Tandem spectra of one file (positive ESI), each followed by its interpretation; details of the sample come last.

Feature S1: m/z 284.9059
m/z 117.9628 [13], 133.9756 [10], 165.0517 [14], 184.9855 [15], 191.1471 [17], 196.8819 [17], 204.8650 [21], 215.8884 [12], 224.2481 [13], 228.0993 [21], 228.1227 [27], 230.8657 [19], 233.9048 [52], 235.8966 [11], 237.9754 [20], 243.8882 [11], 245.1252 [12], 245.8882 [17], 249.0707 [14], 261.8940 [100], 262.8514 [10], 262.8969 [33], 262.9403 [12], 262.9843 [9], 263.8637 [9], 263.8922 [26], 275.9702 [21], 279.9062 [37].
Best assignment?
Likely inorganic or metal-containing ion. A better scan would help confirm this. Estimated probability 0.72. Eluted at 9.8 min.

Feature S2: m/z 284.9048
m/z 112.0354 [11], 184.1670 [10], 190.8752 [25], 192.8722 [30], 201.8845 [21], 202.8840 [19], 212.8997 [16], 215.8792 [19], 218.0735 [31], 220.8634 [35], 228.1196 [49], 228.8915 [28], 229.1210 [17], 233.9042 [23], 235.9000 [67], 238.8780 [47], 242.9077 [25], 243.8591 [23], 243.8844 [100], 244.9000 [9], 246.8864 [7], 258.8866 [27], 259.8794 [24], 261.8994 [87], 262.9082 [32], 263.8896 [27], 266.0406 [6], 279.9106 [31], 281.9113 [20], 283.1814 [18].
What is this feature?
Likely inorganic or metal-containing ion. A better scan would help confirm this. Estimated probability 0.74. Eluted at 9.8 min.

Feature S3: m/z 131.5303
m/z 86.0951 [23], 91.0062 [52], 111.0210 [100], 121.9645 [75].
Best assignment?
Likely inorganic or metal-containing ion. A better scan would help confirm this. Estimated probability 0.67. Eluted at 9.8 min.

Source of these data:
Acquired on: maXis
Preparation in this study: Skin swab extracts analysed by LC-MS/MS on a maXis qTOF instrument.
This injection: run type: pooled QC
Title: skin swabs
